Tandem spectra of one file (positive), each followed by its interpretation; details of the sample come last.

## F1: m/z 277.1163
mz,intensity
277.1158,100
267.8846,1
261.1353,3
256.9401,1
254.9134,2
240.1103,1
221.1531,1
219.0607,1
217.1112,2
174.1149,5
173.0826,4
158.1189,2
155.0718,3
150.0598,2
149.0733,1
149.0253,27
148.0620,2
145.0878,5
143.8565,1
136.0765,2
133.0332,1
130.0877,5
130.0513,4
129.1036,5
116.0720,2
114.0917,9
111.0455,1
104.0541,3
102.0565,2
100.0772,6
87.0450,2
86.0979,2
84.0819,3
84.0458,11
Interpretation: Best ion formula, uncertain: C12H18N2NaO4+. Retention 80 s.

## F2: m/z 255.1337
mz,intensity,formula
194.1004,5,
193.0970,35,C10H13N2O2+ (loss of C2H6O2)
167.0813,5,C8H11N2O2+ (loss of C4H8O2)
150.0745,10,
149.0708,100,C8H9N2O+
121.0761,5,C7H9N2+
107.0705,17,C4H11O3+
89.0602,18,C4H9O2+
Interpretation: [M+H]+ of C12H18N2O4; a weak lead is Cc1ccc(NC(=O)OCCOCCO)cc1N or something close to it. Likely class: Benzene and substituted derivatives. Estimated probability 0.51. Retention 77 s.
Structure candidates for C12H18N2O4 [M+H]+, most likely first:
  0.39 Cc1ccc(NC(=O)OCCOCCO)cc1N
  0.21 Cc1ccc(N)cc1NC(=O)OCCOCCO
  0.15 Cc1c(N)cccc1NC(=O)OCCOCCO
  0.25 other

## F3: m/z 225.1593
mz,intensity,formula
225.1597,100,C12H21N2O2+ (precursor)
221.0367,8,
220.9080,4,
209.1389,10,
203.9406,5,
203.0223,9,
196.9358,3,
170.9788,3,
167.0838,7,
149.0729,13,
133.0872,5,
115.0962,6,
114.0916,72,C6H12NO+
103.0757,18,C5H11O2+
100.0772,3,
89.0613,8,
84.0820,6,C5H10N+
Interpretation: Best ion formula, uncertain: C12H21N2O2+. A better scan would help confirm this. Estimated probability 0.73. Retention 85 s.

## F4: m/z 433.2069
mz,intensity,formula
433.2064,34,C20H33O10+ (precursor)
389.1799,8,
217.1068,16,C10H17O5+
173.0807,21,C8H13O4+
156.0734,10,
155.0701,100,
129.0547,5,C6H9O3+
127.0754,4,C7H11O2+
111.0443,14,C6H7O2+
83.0496,6,C5H7O+
Interpretation: Tentatively 1,4,7,14,17,20-hexaoxacyclohexacosane-8,13,21,26-tetrone, O=C1CCCCC(=O)OCCOCCOC(=O)CCCCC(=O)OCCOCCO1 (C20H32O10, [M+H]+). Likely class: Carboxylic acids and derivatives. Estimated probability 0.67. Retention 84 s.
Structure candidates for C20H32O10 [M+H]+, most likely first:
  0.67 1,4,7,14,17,20-hexaoxacyclohexacosane-8,13,21,26-tetrone, O=C1CCCCC(=O)OCCOCCOC(=O)CCCCC(=O)OCCOCCO1
  0.33 other

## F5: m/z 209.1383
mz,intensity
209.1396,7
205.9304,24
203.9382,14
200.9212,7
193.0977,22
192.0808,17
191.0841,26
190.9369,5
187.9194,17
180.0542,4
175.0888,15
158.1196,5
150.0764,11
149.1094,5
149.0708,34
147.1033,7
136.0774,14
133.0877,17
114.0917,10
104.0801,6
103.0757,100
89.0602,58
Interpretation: [M+H]+ of C9H20O5; a weak lead is COCCOCCOCCOCCO or something close to it. Some main peaks are unassigned, so the spectrum may be mixed. Retention 84 s.

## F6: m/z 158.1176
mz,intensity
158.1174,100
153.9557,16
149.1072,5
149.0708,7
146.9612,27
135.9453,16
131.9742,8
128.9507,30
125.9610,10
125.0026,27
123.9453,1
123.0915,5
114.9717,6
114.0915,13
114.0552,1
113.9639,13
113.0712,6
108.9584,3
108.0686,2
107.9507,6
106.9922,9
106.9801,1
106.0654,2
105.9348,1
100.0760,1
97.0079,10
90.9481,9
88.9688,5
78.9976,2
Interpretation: Best ion formula, uncertain: C8H16NO2+. The call may need more than this one scan. Some main peaks are unassigned, so the spectrum may be mixed. Retention 76 s.

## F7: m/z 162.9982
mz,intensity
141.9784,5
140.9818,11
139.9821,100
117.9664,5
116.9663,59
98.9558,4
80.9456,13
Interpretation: Likely inorganic or metal-containing ion. Estimated probability 0.80. Retention 77 s.

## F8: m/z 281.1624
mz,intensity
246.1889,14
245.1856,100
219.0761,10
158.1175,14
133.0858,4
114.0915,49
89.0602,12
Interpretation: Precursor loses HCl to 245.1856. Low-mass fragments fit 114.0915 C6H12NO+, 89.0602 C4H9O2+. No formula scored well. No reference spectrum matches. Retention 73 s.

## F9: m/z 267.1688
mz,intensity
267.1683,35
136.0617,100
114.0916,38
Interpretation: Low-mass fragments fit 136.0617 C5H6N5+, 114.0916 C6H12NO+. Possible markers: 136.0617 (protonated adenine). No formula scored well. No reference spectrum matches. Retention 82 s.

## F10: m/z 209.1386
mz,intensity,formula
209.1404,6,C9H21O5+ (precursor)
205.9271,6,
193.0974,5,
192.0747,7,
187.9163,5,
149.0707,6,
147.1015,6,C7H15O3+ (loss of C2H6O2)
133.0859,21,C6H13O3+ (loss of C3H8O2)
104.0789,7,
103.0757,100,C5H11O2+
89.0602,63,C4H9O2+
Interpretation: [M+H]+ of C9H20O5; a weak lead is COCCOCCOCCOCCO or something close to it. Likely class: Organooxygen compounds. Estimated probability 0.53. Retention 78 s.
Structure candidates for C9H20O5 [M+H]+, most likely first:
  0.48 COCCOCCOCCOCCO
  0.52 other

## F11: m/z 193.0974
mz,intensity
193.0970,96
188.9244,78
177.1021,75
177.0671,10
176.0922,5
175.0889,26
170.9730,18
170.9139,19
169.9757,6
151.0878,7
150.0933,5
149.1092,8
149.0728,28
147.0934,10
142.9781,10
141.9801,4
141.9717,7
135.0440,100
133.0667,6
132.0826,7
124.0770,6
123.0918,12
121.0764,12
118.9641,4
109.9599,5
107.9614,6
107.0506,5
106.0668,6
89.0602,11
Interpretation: Best ion formula, uncertain: C10H13N2O2+. The call may need more than this one scan. Retention 84 s.

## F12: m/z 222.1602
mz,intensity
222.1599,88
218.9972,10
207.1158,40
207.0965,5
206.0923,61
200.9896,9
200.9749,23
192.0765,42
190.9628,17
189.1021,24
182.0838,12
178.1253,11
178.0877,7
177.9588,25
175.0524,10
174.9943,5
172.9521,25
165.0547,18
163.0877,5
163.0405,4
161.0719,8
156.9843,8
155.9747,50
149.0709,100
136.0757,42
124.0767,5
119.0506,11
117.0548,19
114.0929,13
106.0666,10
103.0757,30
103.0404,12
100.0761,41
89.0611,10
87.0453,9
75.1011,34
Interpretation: C12H20N3O+; most likely C12H19N3O as [M+H]+. No structure assigned. Some main peaks are unassigned, so the spectrum may be mixed. Retention 75 s.

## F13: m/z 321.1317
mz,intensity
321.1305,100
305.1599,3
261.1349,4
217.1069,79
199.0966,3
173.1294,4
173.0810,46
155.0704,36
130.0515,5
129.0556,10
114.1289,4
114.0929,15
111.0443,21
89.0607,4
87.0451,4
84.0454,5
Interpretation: Low-mass fragments fit 111.0443 C6H7O2+. No formula scored well. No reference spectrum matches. Retention 76 s.

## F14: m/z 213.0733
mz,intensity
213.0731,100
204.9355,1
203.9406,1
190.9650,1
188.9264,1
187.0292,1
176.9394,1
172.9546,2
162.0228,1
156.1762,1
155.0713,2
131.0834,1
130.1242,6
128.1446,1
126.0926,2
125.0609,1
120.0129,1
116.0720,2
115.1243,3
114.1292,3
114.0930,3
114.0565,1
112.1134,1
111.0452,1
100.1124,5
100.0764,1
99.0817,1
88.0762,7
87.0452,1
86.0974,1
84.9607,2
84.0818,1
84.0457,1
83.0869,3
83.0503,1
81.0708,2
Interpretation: No formula scored well. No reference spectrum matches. Retention 80 s.

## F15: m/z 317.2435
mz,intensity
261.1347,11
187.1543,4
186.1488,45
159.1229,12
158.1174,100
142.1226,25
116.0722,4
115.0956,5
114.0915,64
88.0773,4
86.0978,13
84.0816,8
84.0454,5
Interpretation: Tentative formulas, best first: C16H33N2O4+, score 0.54. If right, neutral C16H32N2O4, [M+H]+. Assuming C16H33N2O4+: fragments: 186.1488 C10H20NO2+, 158.1174 C8H16NO2+, 142.1226 C8H16NO+, 114.0915 C6H12NO+, 84.0816 C5H10N+, 84.0454 C4H6NO+. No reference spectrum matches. Retention 78 s.

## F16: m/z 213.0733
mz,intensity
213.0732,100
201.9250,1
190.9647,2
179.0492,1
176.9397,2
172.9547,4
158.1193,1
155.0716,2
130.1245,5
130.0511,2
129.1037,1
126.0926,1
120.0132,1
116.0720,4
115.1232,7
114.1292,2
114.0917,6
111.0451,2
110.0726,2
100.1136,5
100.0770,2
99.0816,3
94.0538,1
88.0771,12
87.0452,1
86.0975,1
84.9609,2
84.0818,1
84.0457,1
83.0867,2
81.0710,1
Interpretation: No formula scored well. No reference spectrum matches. Retention 75 s.

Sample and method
Source: Homo sapiens
Instrument: Q Exactive
Preparation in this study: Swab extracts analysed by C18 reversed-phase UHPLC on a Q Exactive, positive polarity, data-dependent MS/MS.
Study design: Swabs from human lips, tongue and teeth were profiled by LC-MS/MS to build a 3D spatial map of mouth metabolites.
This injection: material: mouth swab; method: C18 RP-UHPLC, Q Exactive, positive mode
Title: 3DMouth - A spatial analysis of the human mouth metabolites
Tags: Human, Swab, Mouth, Teeth
